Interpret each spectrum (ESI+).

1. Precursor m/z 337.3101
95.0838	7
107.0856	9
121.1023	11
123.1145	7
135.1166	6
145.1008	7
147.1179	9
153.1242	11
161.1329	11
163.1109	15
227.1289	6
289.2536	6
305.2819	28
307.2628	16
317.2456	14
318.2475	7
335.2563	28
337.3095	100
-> Ion formula probably C22H41O2+. This ion alone may not settle the call. Observed at 10.2 min.

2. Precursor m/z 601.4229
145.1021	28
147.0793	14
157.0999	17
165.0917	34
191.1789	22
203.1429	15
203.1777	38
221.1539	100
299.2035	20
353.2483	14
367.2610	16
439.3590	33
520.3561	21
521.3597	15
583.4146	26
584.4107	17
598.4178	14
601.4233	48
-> Ion formula probably C40H57O4+. This scan alone may not settle the call. Observed at 10.2 min.
Peaks: 165.0917 C10H13O2+; 191.1789 C14H23+; 203.1429 C14H19O+; 221.1539 C14H21O2+; 353.2483 C24H33O2+; 439.3590 C30H47O2+ (loss of C10H10O2); 520.3561 C34H48O4+•; 521.3597 C34H49O4+ (loss of C6H8); 583.4146 C40H55O3+ (loss of H2O); 601.4233 C40H57O4+ precursor

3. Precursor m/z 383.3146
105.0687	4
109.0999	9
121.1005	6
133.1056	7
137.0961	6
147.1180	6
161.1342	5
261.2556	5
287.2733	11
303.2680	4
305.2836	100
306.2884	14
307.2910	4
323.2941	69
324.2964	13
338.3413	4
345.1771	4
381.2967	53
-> Ion formula probably C23H43O4+. Observed at 10.2 min.
Peaks: 121.1005 C9H13+; 137.0961 C9H13O+; 287.2733 C21H35+ (loss of C2H8O4); 303.2680 C21H35O+ (loss of C2H8O3); 305.2836 C21H37O+ (loss of C2H6O3); 323.2941 C21H39O2+ (loss of C2H4O2)

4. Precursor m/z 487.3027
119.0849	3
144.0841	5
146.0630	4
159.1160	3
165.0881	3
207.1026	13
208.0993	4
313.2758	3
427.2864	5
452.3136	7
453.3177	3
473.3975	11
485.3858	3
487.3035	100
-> Ion formula probably C27H44NaO6+. Observed at 10.6 min.

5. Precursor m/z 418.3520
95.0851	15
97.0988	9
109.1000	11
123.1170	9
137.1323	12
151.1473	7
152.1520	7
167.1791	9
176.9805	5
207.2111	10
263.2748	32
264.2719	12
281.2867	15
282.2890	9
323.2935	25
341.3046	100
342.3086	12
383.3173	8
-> Ion formula probably C23H48NO5+. Observed at 10.6 min.
Peaks: 95.0851 C7H11+; 123.1170 C9H15+; 137.1323 C10H17+; 151.1473 C11H19+; 167.1791 C12H23+; 207.2111 C15H27+; 323.2935 C21H39O2+ (loss of C2H9NO3); 341.3046 C21H41O3+ (loss of C2H7NO2); 383.3173 C23H43O4+ (loss of H2O + NH3)

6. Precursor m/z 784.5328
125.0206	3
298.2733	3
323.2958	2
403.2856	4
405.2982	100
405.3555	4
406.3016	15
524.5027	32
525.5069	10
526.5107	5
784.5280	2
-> Ion formula probably C39H79NO12P+. Observed at 10.6 min.
Peaks: 405.2982 C25H41O4+; 524.5027 C33H66NO3+; 784.5280 C39H79NO12P+ precursor

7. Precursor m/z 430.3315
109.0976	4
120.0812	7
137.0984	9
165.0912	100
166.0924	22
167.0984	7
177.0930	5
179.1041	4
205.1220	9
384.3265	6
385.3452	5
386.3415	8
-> Ion formula probably C27H44NO3+. Observed at 10.7 min.
Peaks: 120.0812 C8H10N+; 165.0912 C10H13O2+; 205.1220 C13H17O2+; 384.3265 C26H42NO+ (loss of CH2O2); 386.3415 C26H44NO+ (loss of CO2)

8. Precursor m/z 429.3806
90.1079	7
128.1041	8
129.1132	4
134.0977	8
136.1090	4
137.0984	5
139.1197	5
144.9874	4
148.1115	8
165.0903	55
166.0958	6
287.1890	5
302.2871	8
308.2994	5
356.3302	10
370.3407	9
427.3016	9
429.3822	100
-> Fragments with one fitting formula: 148.1115 C10H14N+, 129.1132 C5H13N4+. Observed at 10.8 min.

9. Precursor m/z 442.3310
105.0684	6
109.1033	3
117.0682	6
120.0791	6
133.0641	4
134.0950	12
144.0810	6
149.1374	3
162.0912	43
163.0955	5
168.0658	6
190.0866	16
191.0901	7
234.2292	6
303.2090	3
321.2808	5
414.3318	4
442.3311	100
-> Ion formula probably C28H44NO3+. Observed at 10.8 min.
Peaks: 133.0641 C9H9O+; 144.0810 C10H10N+; 162.0912 C10H12NO+; 168.0658 C8H10NO3+; 190.0866 C11H12NO2+; 442.3311 C28H44NO3+ precursor

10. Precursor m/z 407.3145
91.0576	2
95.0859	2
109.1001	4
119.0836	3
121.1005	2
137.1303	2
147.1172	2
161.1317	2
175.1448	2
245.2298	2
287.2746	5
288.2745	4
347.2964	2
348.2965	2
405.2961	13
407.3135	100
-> Fragments with one fitting formula: 161.1317 C12H17+, 147.1172 C11H15+, 121.1005 C9H13+, 95.0859 C7H11+. Observed at 10.9 min.

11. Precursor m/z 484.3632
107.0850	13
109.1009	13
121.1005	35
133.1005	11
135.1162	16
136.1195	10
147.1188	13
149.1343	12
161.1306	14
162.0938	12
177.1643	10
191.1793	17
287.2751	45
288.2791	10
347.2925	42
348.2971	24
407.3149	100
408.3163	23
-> Ion formula probably C27H50NO6+. Observed at 10.9 min.
Peaks: 107.0850 C8H11+; 109.1009 C8H13+; 121.1005 C9H13+; 133.1005 C10H13+; 135.1162 C10H15+; 177.1643 C13H21+; 191.1793 C14H23+; 347.2925 C23H39O2+ (loss of C4H11NO4); 407.3149 C25H43O4+ (loss of C2H7NO2)

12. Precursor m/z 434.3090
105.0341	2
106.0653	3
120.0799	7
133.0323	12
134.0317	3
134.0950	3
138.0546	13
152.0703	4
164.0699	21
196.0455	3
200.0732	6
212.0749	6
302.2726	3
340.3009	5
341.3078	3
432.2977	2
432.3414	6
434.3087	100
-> Formula candidates: C26H44NO2S+ (score 0.76, explains 66%). Top candidate: [M+H]+ of C26H43NO2S. If C26H44NO2S+: assigned ions: 340.3009 C24H38N+, 212.0749 C10H14NO2S+, 200.0732 C9H14NO2S+, 164.0699 C9H10NO2+, 152.0703 C8H10NO2+, 138.0546 C7H8NO2+, 133.0323 C5H9O2S+, 120.0799 C8H10N+, 106.0653 C7H8N+, 105.0341 C7H5O+. Observed at 10.9 min.

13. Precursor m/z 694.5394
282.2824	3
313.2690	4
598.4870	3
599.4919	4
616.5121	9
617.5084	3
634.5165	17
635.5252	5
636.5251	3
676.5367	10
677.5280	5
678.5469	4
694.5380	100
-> Reads as inorganic or metal-containing ion. Observed at 10.9 min.

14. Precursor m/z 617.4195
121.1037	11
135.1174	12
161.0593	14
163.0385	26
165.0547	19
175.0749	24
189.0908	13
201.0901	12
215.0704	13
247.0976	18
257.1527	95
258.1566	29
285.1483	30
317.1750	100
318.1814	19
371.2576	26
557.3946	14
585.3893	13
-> Fragments with one fitting formula: 135.1174 C10H15+. Observed at 11.4 min.

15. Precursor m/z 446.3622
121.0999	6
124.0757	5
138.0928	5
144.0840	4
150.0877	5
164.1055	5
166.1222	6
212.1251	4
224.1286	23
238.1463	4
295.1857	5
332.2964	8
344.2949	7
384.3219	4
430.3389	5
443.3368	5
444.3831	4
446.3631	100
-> Ion formula probably C28H48NO3+. Observed at 11.4 min.

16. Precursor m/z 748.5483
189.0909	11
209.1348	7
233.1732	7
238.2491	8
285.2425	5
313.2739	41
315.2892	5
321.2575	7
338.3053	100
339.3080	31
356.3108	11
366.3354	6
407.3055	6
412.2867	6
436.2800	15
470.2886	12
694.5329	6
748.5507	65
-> Probably PS O-34:1, C40H78NO9P, as [M+H]+. Observed at 11.5 min.
Peaks: 189.0909 C12H13O2+; 285.2425 C17H33O3+; 313.2739 C19H37O3+; 315.2892 C19H39O3+; 321.2575 C24H33+; 338.3053 C21H40NO2+; 366.3354 C23H44NO2+; 436.2800 C21H43NO6P+; 470.2886 C21H45NO8P+; 748.5507 C40H79NO9P+ precursor

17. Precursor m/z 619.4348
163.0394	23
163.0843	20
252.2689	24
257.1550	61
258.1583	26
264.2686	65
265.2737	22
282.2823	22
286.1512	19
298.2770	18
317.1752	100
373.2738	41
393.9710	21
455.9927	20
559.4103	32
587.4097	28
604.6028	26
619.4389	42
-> Mass differences fit CH4O to 587.4097. Observed at 11.6 min.

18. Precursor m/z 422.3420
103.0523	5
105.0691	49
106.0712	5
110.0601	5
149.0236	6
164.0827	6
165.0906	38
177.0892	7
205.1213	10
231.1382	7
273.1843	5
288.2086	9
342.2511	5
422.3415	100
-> Fragments with one fitting formula: 110.0601 C6H8NO+, 105.0691 C8H9+. Observed at 11.7 min.

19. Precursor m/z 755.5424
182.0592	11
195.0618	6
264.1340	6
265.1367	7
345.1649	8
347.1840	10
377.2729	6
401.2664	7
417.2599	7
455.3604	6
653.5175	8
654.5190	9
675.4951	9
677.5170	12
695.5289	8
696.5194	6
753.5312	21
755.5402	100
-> Ion formula probably C44H76NaO8+. Observed at 11.8 min.

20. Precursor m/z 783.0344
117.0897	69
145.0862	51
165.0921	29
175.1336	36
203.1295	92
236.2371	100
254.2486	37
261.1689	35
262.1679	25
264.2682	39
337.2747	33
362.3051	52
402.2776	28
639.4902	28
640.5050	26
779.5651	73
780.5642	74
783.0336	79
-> Fragments with one fitting formula: 145.0862 C7H13O3+. Observed at 11.9 min.

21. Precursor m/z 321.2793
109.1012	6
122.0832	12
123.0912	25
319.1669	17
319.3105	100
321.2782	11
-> Fragments with one fitting formula: 109.1012 C8H13+. Observed at 12.0 min.

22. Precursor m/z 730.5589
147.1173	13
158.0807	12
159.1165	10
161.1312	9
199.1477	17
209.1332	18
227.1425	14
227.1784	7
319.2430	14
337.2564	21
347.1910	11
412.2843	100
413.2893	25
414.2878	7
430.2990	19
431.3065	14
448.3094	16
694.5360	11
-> Likely formula C44H75NO7 ([M+H]+, ion C44H76NO7+). This scan alone may not settle the call. Observed at 12.1 min.
Candidates for C44H75NO7 [M+H]+, with the chance of each: CCCCCCCCC=CCCCCCCCC(=O)OC1CCC2(C)C(C1)CC(O)C1C2CC(O)C2(C)C(C(C)CCC(=O)NCC(=O)O)CCC12 (in silico) 0.13; CCCCCCCCC=CCCCCCCCC(=O)OC1CC2C(C(O)CC3CC(O)CCC32C)C2CCC(C(C)CCC(=O)NCC(=O)O)C12C (in silico) 0.03; none of these 0.84
Peaks: 147.1173 C11H15+; 158.0807 C7H12NO3+; 159.1165 C12H15+; 199.1477 C15H19+; 209.1332 C16H17+; 227.1425 C16H19O+; 227.1784 C17H23+; 319.2430 C24H31+; 412.2843 C26H38NO3+

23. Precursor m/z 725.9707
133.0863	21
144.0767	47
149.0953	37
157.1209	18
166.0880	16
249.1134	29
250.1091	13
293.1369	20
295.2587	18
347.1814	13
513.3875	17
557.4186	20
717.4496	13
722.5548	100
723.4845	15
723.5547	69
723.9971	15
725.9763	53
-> Fragments with one fitting formula: 144.0767 C5H10N3O2+, 133.0863 C6H13O3+. Commonly read as 133.0863 (polyethylene glycol unit), though other structures fit. Observed at 12.2 min.

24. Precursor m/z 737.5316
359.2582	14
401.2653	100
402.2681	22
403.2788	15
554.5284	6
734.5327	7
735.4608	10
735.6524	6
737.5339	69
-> Formula candidates: C41H73N2O9+ (score 0.16, explains 75%). Observed at 12.5 min.

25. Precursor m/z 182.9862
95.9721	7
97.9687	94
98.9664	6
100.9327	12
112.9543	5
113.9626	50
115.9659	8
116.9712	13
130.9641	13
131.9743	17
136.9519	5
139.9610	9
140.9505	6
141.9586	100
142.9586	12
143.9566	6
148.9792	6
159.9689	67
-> Reads as inorganic or metal-containing ion. Observed at 13.9 min.

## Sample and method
Species: Homo sapiens
Instrument: maXis
Study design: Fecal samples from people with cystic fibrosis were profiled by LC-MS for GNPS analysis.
Material: feces
Clinical group: cystic fibrosis
Title: CF Fecal study
